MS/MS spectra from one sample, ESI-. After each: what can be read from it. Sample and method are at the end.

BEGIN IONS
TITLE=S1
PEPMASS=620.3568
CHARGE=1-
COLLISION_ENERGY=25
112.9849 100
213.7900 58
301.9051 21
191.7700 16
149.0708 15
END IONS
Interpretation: Tentative composition C28H56NNaO10P-. This ion alone may not settle the call. Elutes at 2.3 min.

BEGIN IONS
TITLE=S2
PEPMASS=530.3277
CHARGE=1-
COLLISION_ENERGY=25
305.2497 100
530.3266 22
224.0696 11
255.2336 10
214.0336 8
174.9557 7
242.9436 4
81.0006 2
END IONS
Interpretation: C27H49NO7P-; most likely C27H50NO7P as [M-H]-. No structure assigned. Likely class: Glycerophospholipids. Elutes at 1.7 min.
Chance of each structure for C27H50NO7P [M-H]-: CCCCCCCCC=CCC=CCC=CCCCC(=O)OCC(O)COP(=O)(O)OCCN(C)C (in silico) (12%); other (88%)
Fragment ions: 224.0696: C7H15NO5P-; 255.2336: C16H31O2-; 305.2497: C20H33O2-; 530.3266: precursor

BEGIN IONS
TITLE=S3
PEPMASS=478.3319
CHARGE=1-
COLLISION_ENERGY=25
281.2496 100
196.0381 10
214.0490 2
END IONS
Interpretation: Probably LPE O-19:1, C24H50NO6P, as [M-H]-. The spectrum may be mixed. Elutes at 2.1 min.
Fragment ions: 196.0381: C5H11NO5P-; 281.2496: C18H33O2-

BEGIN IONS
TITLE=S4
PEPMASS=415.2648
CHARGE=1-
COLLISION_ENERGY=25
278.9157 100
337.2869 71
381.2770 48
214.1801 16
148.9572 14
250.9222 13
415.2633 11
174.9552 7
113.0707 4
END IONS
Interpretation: C21H39N2O4S-; most likely C21H40N2O4S as [M-H]-. No structure assigned. Elutes at 2.2 min.

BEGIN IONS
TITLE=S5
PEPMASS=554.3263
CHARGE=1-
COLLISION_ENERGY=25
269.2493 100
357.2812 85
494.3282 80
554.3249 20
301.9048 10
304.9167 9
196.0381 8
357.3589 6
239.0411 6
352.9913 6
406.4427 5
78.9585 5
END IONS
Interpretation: Candidate ion formulas, none certain: C31H44N3O6- (score 0.11, explains 63%). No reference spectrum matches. The spectrum may be mixed. Elutes at 2.1 min.

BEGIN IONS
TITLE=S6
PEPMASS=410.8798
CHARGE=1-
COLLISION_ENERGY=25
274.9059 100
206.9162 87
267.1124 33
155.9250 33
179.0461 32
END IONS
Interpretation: Reads as inorganic or metal-containing ion. Elutes at 1.8 min.

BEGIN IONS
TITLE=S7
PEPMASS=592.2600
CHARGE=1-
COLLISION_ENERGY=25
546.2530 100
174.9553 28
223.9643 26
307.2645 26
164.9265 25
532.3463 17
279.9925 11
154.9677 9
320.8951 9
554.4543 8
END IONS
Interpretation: Losses from the precursor: CH2O2 to 546.2530. Candidate ion formulas, none certain: C33H39ClN3O5- (score 0.11, explains 62%). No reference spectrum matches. Elutes at 2.3 min.

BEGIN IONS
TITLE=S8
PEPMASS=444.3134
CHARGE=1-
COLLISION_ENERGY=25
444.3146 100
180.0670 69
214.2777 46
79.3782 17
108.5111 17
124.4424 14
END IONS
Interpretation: Tentative composition C27H42NO4-. A better scan would help confirm this. Elutes at 2.4 min.

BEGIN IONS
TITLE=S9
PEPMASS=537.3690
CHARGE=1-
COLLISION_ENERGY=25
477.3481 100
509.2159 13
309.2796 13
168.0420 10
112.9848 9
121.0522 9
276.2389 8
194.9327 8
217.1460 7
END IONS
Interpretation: Losses from the precursor: C2H4O2 to 477.3481. No formula scored well. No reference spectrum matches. Elutes at 2.3 min.

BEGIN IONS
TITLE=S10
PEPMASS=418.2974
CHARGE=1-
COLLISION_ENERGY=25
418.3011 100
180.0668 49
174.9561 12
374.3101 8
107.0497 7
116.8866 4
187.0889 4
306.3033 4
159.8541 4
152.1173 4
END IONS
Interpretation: Candidate ion formulas, none certain: C25H40NO4- (score 0.56, explains 27%). The first would be C25H41NO4 as [M-H]-. Assuming C25H40NO4-: fragment formulas: 180.0668 C9H10NO3-, 107.0497 C7H7O-. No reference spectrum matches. Elutes at 2.2 min.

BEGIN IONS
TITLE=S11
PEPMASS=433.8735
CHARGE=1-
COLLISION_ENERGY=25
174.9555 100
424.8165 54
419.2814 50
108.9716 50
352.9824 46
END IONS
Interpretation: Reads as inorganic or metal-containing ion. Elutes at 1.8 min.

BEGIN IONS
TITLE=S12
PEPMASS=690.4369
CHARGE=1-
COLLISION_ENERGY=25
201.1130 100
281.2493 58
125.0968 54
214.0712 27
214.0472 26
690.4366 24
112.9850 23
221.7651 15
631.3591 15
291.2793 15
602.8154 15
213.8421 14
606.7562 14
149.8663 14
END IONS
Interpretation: C35H65NO10P-; most likely C35H66NO10P as [M-H]-. No structure assigned. Likely class: Glycerophospholipids. A better scan would help confirm this. Elutes at 2.3 min.
Fragment ions: 125.0968: C8H13O-; 201.1130: C10H17O4-; 281.2493: C18H33O2-; 690.4366: precursor

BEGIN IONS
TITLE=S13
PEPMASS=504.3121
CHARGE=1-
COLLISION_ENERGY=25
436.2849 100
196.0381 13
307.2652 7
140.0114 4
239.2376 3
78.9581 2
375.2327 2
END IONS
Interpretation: C25H47NO7P-; most likely C25H48NO7P as [M-H]-. No structure assigned. Likely class: Glycerophospholipids. The spectrum may be mixed. Elutes at 2.3 min.
Fragment ions: 140.0114: C2H7NO4P-; 196.0381: C5H11NO5P-; 307.2652: C20H35O2-; 436.2849: C21H43NO6P- loss of C4H4O

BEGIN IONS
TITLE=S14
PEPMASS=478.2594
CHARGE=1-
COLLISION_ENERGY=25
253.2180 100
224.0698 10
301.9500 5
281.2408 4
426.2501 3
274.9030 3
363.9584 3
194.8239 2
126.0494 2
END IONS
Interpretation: Candidate ion formulas, none certain: C22H41NO8P- (score 0.90, explains 66%). The first would be C22H42NO8P as [M-H]-. Assuming C22H41NO8P-: fragment formulas: 253.2180 C16H29O2-, 224.0698 C7H15NO5P-. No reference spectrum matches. The spectrum may be mixed. Elutes at 1.6 min.

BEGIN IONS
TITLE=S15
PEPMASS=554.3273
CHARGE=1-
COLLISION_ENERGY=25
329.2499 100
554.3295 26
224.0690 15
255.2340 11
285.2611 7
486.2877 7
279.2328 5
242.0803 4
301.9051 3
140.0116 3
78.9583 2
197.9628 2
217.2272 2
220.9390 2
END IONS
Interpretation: C29H49NO7P-; most likely C29H50NO7P as [M-H]-. No structure assigned. Likely class: Glycerophospholipids. Elutes at 1.6 min.
Chance of each structure for C29H50NO7P [M-H]-: CCCCCC=CCC=CCC=CCC=CCC=CCCC(=O)OCC(O)COP(=O)(O)OCCN(C)C (in silico) (19%); other (81%)
Fragment ions: 224.0690: C7H15NO5P-; 242.0803: C7H17NO6P-; 255.2340: C16H31O2-; 279.2328: C18H31O2-; 329.2499: C22H33O2-; 554.3295: precursor

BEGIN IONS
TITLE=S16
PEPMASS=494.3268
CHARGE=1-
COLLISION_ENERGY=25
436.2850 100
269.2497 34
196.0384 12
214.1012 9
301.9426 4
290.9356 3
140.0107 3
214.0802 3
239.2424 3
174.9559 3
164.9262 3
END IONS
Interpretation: Tentative composition C24H49NO7P-. Likely class: Glycerophospholipids. The spectrum may be mixed. Elutes at 2.3 min.
Fragment ions: 196.0384: C5H11NO5P-; 269.2497: C17H33O2-; 436.2850: C21H43NO6P- loss of C3H6O

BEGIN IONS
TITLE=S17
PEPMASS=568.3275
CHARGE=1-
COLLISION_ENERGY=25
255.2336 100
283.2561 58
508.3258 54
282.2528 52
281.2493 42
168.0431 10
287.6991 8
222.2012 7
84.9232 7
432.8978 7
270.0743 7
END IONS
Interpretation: Tentative composition C26H51NO10P-. This ion alone may not settle the call. The spectrum may be mixed. Elutes at 1.8 min.
Fragment ions: 168.0431: C4H11NO4P-; 255.2336: C16H31O2-; 281.2493: C18H33O2-

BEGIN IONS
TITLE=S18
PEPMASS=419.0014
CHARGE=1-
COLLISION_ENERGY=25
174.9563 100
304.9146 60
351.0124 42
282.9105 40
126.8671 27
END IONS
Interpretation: Reads as inorganic or metal-containing ion. Elutes at 1.8 min.

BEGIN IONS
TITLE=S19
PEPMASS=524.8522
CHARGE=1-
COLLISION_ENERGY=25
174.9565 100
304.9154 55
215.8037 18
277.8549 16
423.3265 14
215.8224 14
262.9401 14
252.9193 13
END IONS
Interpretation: Reads as inorganic or metal-containing ion. A better scan would help confirm this. Elutes at 1.7 min.

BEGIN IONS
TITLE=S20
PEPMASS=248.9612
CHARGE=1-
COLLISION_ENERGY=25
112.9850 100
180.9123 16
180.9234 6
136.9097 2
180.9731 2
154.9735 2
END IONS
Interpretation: The ion is C10H2O6P-. May be an in-source fragment. The spectrum may be mixed. Elutes at 1.7 min.

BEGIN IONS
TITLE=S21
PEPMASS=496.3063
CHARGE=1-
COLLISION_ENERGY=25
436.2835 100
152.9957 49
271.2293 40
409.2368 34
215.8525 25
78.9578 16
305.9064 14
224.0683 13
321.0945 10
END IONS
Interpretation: Tentatively the lipid LPC O-14:1 (C22H46NO6P, [M+HCOO]-). Elutes at 1.5 min.
Fragment ions: 152.9957: C3H6O5P-; 271.2293: C16H31O3-; 409.2368: C19H38O7P- loss of C4H9NO; 436.2835: C21H43NO6P- loss of C2H4O2

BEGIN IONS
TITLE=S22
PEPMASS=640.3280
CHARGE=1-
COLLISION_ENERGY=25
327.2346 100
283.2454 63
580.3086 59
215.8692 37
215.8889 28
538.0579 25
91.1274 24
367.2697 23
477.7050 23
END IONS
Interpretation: Candidate ion formulas, none certain: C40H47FNO3S- (score 0.16, explains 54%). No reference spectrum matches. Elutes at 1.4 min.

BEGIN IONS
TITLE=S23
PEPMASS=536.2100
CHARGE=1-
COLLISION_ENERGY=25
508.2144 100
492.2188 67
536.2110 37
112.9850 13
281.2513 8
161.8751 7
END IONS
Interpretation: Losses from the precursor: CO to 508.2144, CO2 to 492.2188. No formula scored well. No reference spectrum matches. Elutes at 2.3 min.

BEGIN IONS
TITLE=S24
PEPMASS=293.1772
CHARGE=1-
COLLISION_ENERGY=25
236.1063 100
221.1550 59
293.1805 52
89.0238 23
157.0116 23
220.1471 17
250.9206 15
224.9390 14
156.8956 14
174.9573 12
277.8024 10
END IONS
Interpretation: Candidate ion formulas, none certain: C17H25O4- (score 0.74, explains 44%). The first would be C15H22O2 as [M+CH3COO]-. Assuming C17H25O4-: main product ions: 221.1550 C14H21O2-, 89.0238 C3H5O3-. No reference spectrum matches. Elutes at 2.3 min.

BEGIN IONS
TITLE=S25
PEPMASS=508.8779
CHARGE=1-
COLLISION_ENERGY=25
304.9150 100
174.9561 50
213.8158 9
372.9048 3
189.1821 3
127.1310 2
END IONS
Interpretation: Reads as inorganic or metal-containing ion. Elutes at 2.2 min.

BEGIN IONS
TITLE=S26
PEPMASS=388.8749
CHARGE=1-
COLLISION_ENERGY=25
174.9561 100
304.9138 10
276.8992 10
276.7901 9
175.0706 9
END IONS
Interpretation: Reads as inorganic or metal-containing ion. Elutes at 1.8 min.

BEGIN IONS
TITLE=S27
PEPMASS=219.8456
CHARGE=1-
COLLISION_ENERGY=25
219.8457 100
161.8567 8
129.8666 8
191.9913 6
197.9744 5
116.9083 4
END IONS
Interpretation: Reads as inorganic or metal-containing ion. Elutes at 1.6 min.

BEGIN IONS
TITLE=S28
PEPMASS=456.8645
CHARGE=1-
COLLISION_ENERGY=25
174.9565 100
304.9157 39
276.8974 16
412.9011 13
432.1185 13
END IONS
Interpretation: Reads as inorganic or metal-containing ion. Elutes at 1.4 min.

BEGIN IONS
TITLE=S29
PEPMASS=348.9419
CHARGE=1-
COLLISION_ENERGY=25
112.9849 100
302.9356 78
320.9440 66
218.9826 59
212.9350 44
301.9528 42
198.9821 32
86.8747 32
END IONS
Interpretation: Reads as inorganic or metal-containing ion. Elutes at 1.4 min.

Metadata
Source: Homo sapiens
Mass spectrometer: ABI Sciex 6600 TripleTOF
Sample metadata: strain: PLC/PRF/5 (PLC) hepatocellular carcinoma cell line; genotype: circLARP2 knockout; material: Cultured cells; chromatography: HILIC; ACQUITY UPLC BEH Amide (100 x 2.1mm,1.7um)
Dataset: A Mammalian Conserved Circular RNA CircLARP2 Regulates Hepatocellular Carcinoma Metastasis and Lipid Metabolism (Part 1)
